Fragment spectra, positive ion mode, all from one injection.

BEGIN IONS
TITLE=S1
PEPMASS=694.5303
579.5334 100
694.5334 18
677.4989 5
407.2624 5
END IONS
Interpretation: Ion formula C37H77NO8P+; adduct and structure open. RT 11.3 min.

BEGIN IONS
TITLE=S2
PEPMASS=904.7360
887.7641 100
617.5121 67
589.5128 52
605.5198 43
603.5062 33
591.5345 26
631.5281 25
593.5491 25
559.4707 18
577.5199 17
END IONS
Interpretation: Ion formula probably C58H98NO6+. RT 9.8 min.

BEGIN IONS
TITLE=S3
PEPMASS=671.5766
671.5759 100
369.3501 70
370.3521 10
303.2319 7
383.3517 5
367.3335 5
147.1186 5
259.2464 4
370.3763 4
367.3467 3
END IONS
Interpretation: A weak lead: CE 20:5, C47H74O2, [M+H]+. (p = 0.64). RT 9.8 min.
Peaks:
303.2319 = C20H31O2+
367.3335 = C27H43+
369.3501 = C27H45+
671.5759 = C47H75O2+ precursor

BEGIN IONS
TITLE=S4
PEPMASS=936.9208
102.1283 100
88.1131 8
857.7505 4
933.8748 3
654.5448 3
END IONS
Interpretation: Low-mass fragments fit 102.1283 C6H16N+, 88.1131 C5H14N+. RT 10.8 min.

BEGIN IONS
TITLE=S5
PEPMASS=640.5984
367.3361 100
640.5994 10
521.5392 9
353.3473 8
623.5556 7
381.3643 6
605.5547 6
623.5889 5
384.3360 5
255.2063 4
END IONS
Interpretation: Likely formula C43H74O2 ([M+NH4]+, ion C43H78NO2+). Class: Steroids and steroid derivatives. This scan alone may not settle the call. (p = 0.88). RT 9.8 min.
Peaks:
367.3361 = C27H43+
640.5994 = C43H78NO2+ precursor

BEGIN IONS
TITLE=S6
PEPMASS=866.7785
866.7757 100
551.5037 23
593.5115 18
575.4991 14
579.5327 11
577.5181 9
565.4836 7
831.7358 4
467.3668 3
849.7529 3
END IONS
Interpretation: Ion formula probably C53H104NO7+. RT 9.9 min.
Peaks:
551.5037 = C35H67O4+
565.4836 = C35H65O5+
577.5181 = C37H69O4+
579.5327 = C37H71O4+
593.5115 = C37H69O5+
849.7529 = C53H101O7+ (NH3 lost)
866.7757 = C53H104NO7+ precursor

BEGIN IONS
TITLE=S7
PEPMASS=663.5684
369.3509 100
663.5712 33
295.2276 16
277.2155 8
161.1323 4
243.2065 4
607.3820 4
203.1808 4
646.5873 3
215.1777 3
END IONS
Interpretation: Likely formula C45H74O3 ([M+H]+, ion C45H75O3+). Class: Steroids and steroid derivatives. (p = 0.98). RT 9.9 min.
Possible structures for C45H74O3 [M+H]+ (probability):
0.14 CCCCCc1oc(CCCCCCC(=O)OC2CCC3(C)C(=CCC4C3CCC3(C)C(C(C)CCCC(C)C)CCC43)C2)c(C)c1C
0.86 other
Peaks:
161.1323 = C12H17+
277.2155 = C18H29O2+
295.2276 = C18H31O3+
369.3509 = C27H45+
663.5712 = C45H75O3+ precursor

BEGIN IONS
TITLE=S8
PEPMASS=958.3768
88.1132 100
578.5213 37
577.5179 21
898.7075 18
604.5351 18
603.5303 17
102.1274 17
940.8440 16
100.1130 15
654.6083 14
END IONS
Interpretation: Low-mass fragments fit 102.1274 C6H16N+, 100.1130 C6H14N+. RT 10.6 min.

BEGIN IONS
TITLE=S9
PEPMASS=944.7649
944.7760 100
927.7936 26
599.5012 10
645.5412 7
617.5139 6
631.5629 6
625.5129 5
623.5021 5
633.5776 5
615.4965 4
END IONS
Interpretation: Ion formula probably C61H102NO6+. (p = 0.75). RT 10.0 min.
Peaks:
599.5012 = C39H67O4+
615.4965 = C39H67O5+
617.5139 = C39H69O5+
623.5021 = C41H67O4+
631.5629 = C41H75O4+
633.5776 = C41H77O4+
645.5412 = C41H73O5+
944.7760 = C61H102NO6+ precursor

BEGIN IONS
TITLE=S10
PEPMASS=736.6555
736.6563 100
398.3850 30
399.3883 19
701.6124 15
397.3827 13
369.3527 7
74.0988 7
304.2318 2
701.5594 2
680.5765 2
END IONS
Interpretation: Ion formula probably C49H86NO3+. RT 9.5 min.

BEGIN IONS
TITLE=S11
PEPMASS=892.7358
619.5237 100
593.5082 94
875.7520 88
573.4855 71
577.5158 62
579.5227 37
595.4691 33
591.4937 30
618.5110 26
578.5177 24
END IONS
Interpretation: Ion formula probably C57H98NO6+. This scan alone may not settle the call. RT 9.8 min.

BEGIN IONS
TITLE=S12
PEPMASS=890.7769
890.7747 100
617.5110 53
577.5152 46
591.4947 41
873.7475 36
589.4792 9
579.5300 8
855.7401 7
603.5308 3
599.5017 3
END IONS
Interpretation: Ion formula probably C55H104NO7+. RT 9.8 min.
Peaks:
577.5152 = C37H69O4+
589.4792 = C37H65O5+
591.4947 = C37H67O5+
603.5308 = C39H71O4+
617.5110 = C39H69O5+
855.7401 = C55H99O6+ (H2O + NH3 lost)
890.7747 = C55H104NO7+ precursor

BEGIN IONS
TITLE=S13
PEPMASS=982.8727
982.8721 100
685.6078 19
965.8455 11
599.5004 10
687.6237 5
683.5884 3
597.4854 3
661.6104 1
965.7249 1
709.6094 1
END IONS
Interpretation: Ion formula C63H116NO6+; adduct and structure open. RT 11.0 min.

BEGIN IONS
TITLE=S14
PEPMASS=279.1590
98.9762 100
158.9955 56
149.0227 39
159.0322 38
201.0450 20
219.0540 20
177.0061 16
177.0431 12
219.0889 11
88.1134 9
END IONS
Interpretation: Reads as calcium adduct ion (CaC10H27N2O4+). (p = 0.73). RT 10.0 min.

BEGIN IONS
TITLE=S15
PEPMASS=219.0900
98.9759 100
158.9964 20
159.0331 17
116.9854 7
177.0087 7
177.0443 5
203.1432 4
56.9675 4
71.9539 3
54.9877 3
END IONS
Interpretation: Reads as metal adduct ion. (p = 0.71). RT 11.6 min.

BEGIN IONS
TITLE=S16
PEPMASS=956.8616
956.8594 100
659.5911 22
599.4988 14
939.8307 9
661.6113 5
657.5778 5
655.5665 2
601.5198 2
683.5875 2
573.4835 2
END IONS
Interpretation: Ion formula C61H114NO6+; adduct and structure open. RT 11.0 min.

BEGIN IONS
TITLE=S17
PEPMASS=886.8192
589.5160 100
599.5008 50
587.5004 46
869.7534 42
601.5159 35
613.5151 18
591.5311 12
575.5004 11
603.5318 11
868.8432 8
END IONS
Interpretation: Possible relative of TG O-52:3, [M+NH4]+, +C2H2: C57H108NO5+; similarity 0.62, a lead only. RT 10.4 min.

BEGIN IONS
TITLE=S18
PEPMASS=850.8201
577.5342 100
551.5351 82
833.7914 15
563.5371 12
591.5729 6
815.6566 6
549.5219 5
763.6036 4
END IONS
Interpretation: Ion formula C54H108NO5+; adduct and structure open. This scan alone may not settle the call. RT 11.1 min.

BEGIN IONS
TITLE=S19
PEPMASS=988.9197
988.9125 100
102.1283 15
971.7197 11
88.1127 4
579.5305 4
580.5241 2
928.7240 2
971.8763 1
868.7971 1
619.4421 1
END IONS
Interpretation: Low-mass fragments fit 102.1283 C6H16N+, 88.1127 C5H14N+. RT 10.9 min.

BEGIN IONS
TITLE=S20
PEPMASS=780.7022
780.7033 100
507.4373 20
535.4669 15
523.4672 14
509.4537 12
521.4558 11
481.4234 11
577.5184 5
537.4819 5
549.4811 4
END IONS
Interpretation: Ion formula C48H94NO6+; adduct and structure open. This scan alone may not settle the call. RT 10.0 min.

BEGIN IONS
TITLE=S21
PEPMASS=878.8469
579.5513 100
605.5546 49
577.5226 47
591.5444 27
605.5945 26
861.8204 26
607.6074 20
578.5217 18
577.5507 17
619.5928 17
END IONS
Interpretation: Ion formula probably C56H112NO5+. This scan alone may not settle the call. RT 11.4 min.

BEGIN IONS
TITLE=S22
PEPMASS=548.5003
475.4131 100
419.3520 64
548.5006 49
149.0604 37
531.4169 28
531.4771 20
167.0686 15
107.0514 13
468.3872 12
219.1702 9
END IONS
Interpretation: Likely Irganox 1076, CCCCCCCCCCCCCCCCCCOC(=O)CCc1cc(C(C)(C)C)c(O)c(C(C)(C)C)c1 or a close isomer (C35H62O3, [M+NH4]+). (p = 0.85). RT 11.2 min.
Possible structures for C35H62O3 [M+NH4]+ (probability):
0.38 Irganox 1076, CCCCCCCCCCCCCCCCCCOC(=O)CCc1cc(C(C)(C)C)c(O)c(C(C)(C)C)c1
0.03 octadecyl 3-(2,3-ditert-butyl-4-hydroxyphenyl)propanoate, CCCCCCCCCCCCCCCCCCOC(=O)CCc1ccc(O)c(C(C)(C)C)c1C(C)(C)C
0.59 other
Peaks:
149.0604 = C9H9O2+
419.3520 = C27H47O3+ (C8H19N lost)
475.4131 = C31H55O3+ (C4H11N lost)
531.4771 = C35H63O3+ (NH3 lost)
548.5006 = C35H66NO3+ precursor

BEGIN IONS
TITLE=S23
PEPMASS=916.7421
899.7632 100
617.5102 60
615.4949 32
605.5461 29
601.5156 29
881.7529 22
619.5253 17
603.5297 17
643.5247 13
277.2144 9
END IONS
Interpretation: Ion formula probably C59H98NO6+. This scan alone may not settle the call. RT 9.7 min.

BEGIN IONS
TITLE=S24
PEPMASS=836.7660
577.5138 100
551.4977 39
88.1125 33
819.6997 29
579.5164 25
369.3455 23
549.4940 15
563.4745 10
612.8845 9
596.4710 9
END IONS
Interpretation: Ion formula C52H102NO6+; adduct and structure open. This scan alone may not settle the call. RT 9.9 min.

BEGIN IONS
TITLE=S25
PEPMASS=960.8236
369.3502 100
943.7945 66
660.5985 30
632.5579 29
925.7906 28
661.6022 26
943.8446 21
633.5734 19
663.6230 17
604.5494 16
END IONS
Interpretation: Ion formula probably C57H111NNaO8+. This ion alone may not settle the call. (p = 0.68). RT 11.0 min.
Peaks:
604.5494 = C35H74NO6+
663.6230 = C41H84NaO4+
943.7945 = C57H108NaO8+ (NH3 lost)

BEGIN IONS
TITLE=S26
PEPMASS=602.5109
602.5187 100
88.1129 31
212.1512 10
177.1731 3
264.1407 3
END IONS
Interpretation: Ion formula probably C38H68NO4+. This scan alone may not settle the call. (p = 0.60). RT 9.8 min.
Peaks:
88.1129 = C5H14N+
602.5187 = C38H68NO4+ precursor

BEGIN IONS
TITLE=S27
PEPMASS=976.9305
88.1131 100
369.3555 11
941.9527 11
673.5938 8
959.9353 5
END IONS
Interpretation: Ion formula probably C62H122NO6+. This scan alone may not settle the call. (p = 0.78). RT 11.1 min.

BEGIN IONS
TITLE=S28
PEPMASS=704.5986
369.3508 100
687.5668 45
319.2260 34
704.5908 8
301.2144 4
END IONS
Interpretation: Likely the lipid CE 20:5;O (C47H74O3, [M+NH4]+). (p = 0.88). RT 9.4 min.
Peaks:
301.2144 = C20H29O2+
319.2260 = C20H31O3+
369.3508 = C27H45+
687.5668 = C47H75O3+ (NH3 lost)
704.5908 = C47H78NO3+ precursor

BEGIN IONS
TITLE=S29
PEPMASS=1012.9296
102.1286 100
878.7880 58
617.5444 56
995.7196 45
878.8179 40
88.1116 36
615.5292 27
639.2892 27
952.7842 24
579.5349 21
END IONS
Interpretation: Low-mass fragments fit 102.1286 C6H16N+, 88.1116 C5H14N+. RT 10.8 min.

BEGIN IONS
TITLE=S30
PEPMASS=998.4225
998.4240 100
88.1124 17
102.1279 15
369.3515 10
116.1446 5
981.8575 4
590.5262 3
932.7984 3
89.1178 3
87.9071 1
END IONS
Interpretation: Low-mass fragments fit 102.1279 C6H16N+, 88.1124 C5H14N+. RT 10.5 min.

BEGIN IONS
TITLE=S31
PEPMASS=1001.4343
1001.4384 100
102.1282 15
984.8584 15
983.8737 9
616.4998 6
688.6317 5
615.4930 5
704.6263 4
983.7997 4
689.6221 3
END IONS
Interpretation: Low-mass fragments fit 102.1282 C6H16N+. RT 10.5 min.

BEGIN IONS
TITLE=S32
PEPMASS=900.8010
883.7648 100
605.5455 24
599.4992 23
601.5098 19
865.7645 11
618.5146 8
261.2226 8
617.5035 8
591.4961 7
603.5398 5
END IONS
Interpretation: Ion formula probably C57H106NO6+. This scan alone may not settle the call. RT 9.6 min.

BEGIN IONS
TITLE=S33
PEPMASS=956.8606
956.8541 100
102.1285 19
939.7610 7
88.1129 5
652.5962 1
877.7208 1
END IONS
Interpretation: Low-mass fragments fit 102.1285 C6H16N+, 88.1129 C5H14N+. RT 10.3 min.

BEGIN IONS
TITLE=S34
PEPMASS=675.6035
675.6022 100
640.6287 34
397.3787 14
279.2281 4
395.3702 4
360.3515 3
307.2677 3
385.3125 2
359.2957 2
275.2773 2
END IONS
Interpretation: Ion formula probably C47H79O2+. This scan alone may not settle the call. RT 9.6 min.

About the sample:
Sample origin: Rattus norvegicus
Study design: Plasma metabolomics of high and low capacity running rats fed ad libitum or calorie restricted (40%) for one year. Animals were sampled fed or fasted. The aim is to link caloric restriction effects to intrinsic oxidative capacity.
Sample metadata: material: plasma; treatment: ad libitum feeding; genotype: high capacity runner; method: reversed phase LC-QTOF; time: 52 weeks of diet; feeding state: Fed
Dataset: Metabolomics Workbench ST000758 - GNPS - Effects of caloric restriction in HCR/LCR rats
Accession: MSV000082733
